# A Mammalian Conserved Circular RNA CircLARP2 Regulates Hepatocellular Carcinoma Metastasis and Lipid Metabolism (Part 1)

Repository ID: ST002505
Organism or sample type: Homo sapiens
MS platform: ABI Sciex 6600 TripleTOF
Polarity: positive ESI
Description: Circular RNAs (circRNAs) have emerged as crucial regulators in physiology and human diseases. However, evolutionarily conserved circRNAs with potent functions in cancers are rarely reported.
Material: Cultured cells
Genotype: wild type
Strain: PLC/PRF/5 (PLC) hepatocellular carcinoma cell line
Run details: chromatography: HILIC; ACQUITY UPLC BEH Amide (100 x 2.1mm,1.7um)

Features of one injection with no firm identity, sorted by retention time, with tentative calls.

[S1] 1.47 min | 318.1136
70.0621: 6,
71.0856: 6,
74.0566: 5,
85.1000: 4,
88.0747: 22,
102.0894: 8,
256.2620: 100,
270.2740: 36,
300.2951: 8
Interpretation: Low-mass fragments fit 88.0747 C4H10NO+, 71.0856 C5H11+. Formula: undetermined. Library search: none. The spectrum may be mixed.

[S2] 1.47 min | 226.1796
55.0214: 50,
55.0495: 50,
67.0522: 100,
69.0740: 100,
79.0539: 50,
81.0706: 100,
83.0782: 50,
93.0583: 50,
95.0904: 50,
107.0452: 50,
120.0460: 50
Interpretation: Composition C13H24NO2+; not identified further. Some main peaks are unassigned, so the spectrum may be mixed.

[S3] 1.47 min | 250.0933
67.0177: 6 <C4H3O+>,
97.0282: 5 <C5H5O2+>,
136.0639: 100
Interpretation: Composition C10H12N5O3+; not identified further. (p = 1.00).
Chance of each structure: Adenosine, Nc1ncnc2c1ncn2C1OC(CO)C(O)C1O as [M+H-H2O]+ (0.30); Nc1ncnc2c1ncn2C1OC(CO)=CC1O as [M+H]+ (0.07); 5-(6-aminopurin-9-yl)-3-hydroxyoxolane-2-carbaldehyde, Nc1ncnc2c1ncn2C1CC(O)C(C=O)O1 as [M+H]+ (0.05); other (0.58)

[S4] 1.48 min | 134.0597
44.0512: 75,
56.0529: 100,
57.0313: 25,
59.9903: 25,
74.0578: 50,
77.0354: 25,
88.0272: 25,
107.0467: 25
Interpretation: Composition C8H8NO+; not identified further. This scan alone may not settle the call. Some main peaks are unassigned, so the spectrum may be mixed.

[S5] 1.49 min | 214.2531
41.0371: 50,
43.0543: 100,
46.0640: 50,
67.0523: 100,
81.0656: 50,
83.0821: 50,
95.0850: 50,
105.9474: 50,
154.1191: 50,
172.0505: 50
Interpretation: Ion C14H32N+, likely [M+H]+ of C14H31N; structure open.

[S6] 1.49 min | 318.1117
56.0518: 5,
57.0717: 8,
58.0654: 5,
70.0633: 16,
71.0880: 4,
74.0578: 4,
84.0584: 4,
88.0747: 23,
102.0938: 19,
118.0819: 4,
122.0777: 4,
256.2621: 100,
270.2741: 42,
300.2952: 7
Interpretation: Low-mass fragments fit 88.0747 C4H10NO+, 58.0654 C3H8N+. Formula: undetermined. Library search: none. The spectrum may be mixed.

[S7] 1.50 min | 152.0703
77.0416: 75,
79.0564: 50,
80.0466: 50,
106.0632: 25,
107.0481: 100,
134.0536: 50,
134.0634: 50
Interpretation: Composition C8H10NO2+; not identified further. This scan alone may not settle the call. Some main peaks are unassigned, so the spectrum may be mixed.

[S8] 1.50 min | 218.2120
41.0362: 10,
43.0562: 24,
44.0503: 8 <C2H6N+>,
57.0706: 24 <C4H9+>,
70.0656: 51 <C4H8N+>,
71.0868: 17 <C5H11+>,
88.0747: 100 <C4H10NO+>,
102.0952: 16,
106.0863: 36 <C4H12NO2+>,
145.0745: 58,
147.0547: 14,
156.1757: 6 <C10H22N+ (C2H6O2 lost)>,
200.2004: 22 <C12H26NO+ (H2O lost)>,
218.2124: 57 <C12H28NO2+ (precursor)>
Interpretation: Tentatively 2-[2-hydroxyethyl(octyl)amino]ethanol, CCCCCCCCN(CCO)CCO (C12H27NO2, [M+H]+). Class: Organonitrogen compounds. (p = 0.55).
Chance of each structure: 2-[2-hydroxyethyl(octyl)amino]ethanol, CCCCCCCCN(CCO)CCO as [M+H]+ (0.55); Dodecanoic acid, CCCCCCCCCCCC(=O)O as [M+NH4]+ (0.07); other (0.38)

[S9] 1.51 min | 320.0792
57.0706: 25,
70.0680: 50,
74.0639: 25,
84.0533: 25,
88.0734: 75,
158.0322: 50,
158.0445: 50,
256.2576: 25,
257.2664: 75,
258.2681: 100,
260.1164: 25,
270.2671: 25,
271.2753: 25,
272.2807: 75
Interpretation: Composition C11H15N5NaO3S+; not identified further. This ion alone may not settle the call. Some main peaks are unassigned, so the spectrum may be mixed. The spectrum may be mixed.

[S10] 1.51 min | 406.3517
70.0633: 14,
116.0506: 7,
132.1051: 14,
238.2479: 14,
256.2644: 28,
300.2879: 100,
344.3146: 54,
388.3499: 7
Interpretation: Formula candidates: C22H48NO5+ 0.61. If C22H48NO5+: peaks explained: 344.3146 C20H42NO3+, 300.2879 C18H38NO2+, 256.2644 C16H34NO+. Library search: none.

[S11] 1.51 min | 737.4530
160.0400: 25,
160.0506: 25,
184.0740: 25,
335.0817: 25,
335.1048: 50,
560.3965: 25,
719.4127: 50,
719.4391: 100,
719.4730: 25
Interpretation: Precursor loses H2O to 719.4391. Formula candidates: C46H61N2O6+ 0.13. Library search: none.

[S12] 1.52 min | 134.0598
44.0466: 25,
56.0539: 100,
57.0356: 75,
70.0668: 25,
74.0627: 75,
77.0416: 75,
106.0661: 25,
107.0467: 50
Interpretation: Composition C8H8NO+; not identified further. This scan alone may not settle the call. Some main peaks are unassigned, so the spectrum may be mixed.

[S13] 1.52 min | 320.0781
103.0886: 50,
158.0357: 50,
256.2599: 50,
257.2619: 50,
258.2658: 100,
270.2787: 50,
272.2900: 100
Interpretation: Composition C11H15N5NaO3S+; not identified further. This ion alone may not settle the call. Some main peaks are unassigned, so the spectrum may be mixed.

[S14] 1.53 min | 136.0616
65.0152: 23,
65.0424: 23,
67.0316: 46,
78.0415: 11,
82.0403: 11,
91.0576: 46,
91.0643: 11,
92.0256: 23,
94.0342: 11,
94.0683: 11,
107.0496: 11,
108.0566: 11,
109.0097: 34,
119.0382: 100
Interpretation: Composition C5H6N5+; not identified further.

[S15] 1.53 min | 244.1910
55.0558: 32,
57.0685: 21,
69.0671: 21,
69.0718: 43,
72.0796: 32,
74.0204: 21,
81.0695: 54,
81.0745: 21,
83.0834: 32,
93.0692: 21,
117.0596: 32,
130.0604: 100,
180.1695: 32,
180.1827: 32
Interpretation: Best ion formula, uncertain: C13H26NO3+. Some main peaks are unassigned, so the spectrum may be mixed. The spectrum may be mixed.

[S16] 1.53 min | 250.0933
136.0624: 100 <C5H6N5+>
Interpretation: Ion C10H12N5O3+, likely [M+H]+ of C10H11N5O3; structure open. (p = 0.85).
Chance of each structure for C10H11N5O3 [M+H]+: Nc1ncnc2c1ncn2C1OC(CO)C=C1O (0.10); Nc1ncnc2c1ncn2C1C=C(O)C(CO)O1 (in silico) (0.06); Nc1ncnc2c1ncn2C1OC(CO)C2OC21 (0.03); other (0.81)

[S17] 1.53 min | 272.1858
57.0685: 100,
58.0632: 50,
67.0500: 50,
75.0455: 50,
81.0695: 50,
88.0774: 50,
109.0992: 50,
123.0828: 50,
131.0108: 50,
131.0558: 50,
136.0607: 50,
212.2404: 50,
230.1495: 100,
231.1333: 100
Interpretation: Best ion formula, uncertain: C14H26NO4+. The call may need more than this one scan. The spectrum may be mixed.

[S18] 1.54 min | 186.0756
56.0477: 7,
68.0502: 22 <C4H6N+>,
84.0456: 100 <C4H6NO+>,
84.9368: 7,
126.0516: 7,
126.0627: 14
Interpretation: Best ion formula, uncertain: C8H12NO4+. This scan alone may not settle the call. (p = 0.86)

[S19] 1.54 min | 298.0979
136.0607: 100 <C5H6N5+ protonated adenine>
Interpretation: [M+H]+ of C11H15N5O3S, probably 5'-methylthioadenosine, CSCC1OC(n2cnc3c(N)ncnc32)C(O)C1O. (p = 0.79).
Chance of each structure for C11H15N5O3S [M+H]+: 5'-methylthioadenosine, CSCC1OC(n2cnc3c(N)ncnc32)C(O)C1O (0.79); other (0.21)

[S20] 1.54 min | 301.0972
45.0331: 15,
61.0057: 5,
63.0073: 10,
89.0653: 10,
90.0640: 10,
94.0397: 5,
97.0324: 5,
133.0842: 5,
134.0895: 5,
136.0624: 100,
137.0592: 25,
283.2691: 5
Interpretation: Low-mass fragments fit 45.0331 C2H5O+. Formula candidates: C16H14FN2O3+ 0.20. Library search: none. The spectrum may be mixed.

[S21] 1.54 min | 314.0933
41.0353: 16,
57.0685: 32 <C4H9+>,
57.0738: 16,
70.0621: 16,
97.0283: 80 <C5H5O2+>,
136.0640: 100,
164.0505: 16,
178.0669: 16,
220.0889: 16,
271.0903: 16,
296.3223: 16
Interpretation: Tentatively 5'-Deoxy-5'-(methylsulfinyl)adenosine, C[S+]([O-])CC1OC(n2cnc3c(N)ncnc32)C(O)C1O (C11H15N5O4S, [M+H]+). (p = 0.67).
Chance of each structure for C11H15N5O4S [M+H]+: 5'-Deoxy-5'-(methylsulfinyl)adenosine, C[S+]([O-])CC1OC(n2cnc3c(N)ncnc32)C(O)C1O (0.67); other (0.33)

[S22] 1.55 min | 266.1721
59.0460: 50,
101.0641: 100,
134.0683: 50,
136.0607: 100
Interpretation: Best ion formula, uncertain: C13H25NNaO3+. This ion alone may not settle the call. Some main peaks are unassigned, so the spectrum may be mixed.

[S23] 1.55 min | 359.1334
45.0331: 20 <C2H5O+>,
57.0292: 20,
57.0706: 20 <C4H9+>,
59.0482: 20 <C3H7O+>,
71.0501: 40 <C4H7O+>,
71.0856: 20 <C5H11+>,
72.0795: 20 <C4H10N+>,
88.0233: 40,
116.0537: 80,
117.0565: 80,
211.9722: 40,
243.0830: 100,
285.0907: 40,
285.1168: 40
Interpretation: Ion C17H19N4O5+, likely [M+H]+ of C17H18N4O5; structure open. This scan alone may not settle the call. (p = 0.71).
Chance of each structure: CC(=O)C(O)C(O)Cn1c2nc(=O)[nH]c(=O)c-2nc2cc(C)c(C)cc21 as [M+H]+ (0.12); Cc1cc2nc3c(=O)[nH]c(=O)nc-3n(CC3OCC(O)C3O)c2cc1C as [M+H]+ (0.11); Riboflavin, Cc1cc2nc3c(=O)[nH]c(=O)nc-3n(CC(O)C(O)C(O)CO)c2cc1C as [M+H-H2O]+ (0.04); Cc1cc2nc3c(=O)[nH]c(=O)nc-3n(CC(O)C3COCO3)c2cc1C as [M+H]+ (0.03); other (0.70)

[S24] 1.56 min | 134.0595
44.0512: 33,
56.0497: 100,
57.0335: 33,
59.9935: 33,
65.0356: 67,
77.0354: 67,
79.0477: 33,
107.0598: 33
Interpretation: Composition C8H8NO+; not identified further. This scan alone may not settle the call. Some main peaks are unassigned, so the spectrum may be mixed.

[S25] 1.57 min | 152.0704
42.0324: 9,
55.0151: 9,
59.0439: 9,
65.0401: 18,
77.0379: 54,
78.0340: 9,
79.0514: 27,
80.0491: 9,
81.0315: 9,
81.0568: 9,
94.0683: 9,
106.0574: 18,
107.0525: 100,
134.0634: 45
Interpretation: Composition C8H10NO2+; not identified further. This scan alone may not settle the call. Some main peaks are unassigned, so the spectrum may be mixed.

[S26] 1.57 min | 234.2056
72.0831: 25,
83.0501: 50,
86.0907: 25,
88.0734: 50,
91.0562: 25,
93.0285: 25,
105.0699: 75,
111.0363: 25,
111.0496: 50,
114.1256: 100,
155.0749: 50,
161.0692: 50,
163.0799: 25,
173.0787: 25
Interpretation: Formula: undetermined. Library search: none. The spectrum may be mixed.

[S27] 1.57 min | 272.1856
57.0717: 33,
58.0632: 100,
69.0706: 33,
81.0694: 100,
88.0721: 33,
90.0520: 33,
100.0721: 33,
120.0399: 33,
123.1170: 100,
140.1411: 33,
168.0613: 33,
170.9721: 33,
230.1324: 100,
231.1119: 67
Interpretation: Best ion formula, uncertain: C14H26NO4+. Some main peaks are unassigned, so the spectrum may be mixed. The spectrum may be mixed.

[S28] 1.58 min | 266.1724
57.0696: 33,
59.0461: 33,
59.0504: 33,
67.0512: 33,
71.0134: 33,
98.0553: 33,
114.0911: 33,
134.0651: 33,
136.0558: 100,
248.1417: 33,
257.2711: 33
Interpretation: Best ion formula, uncertain: C13H25NNaO3+. This ion alone may not settle the call. Some main peaks are unassigned, so the spectrum may be mixed. The spectrum may be mixed.

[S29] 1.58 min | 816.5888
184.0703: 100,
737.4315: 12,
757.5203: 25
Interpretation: Best ion formula, uncertain: C46H84NNaO7P+. This ion alone may not settle the call. (p = 0.70)
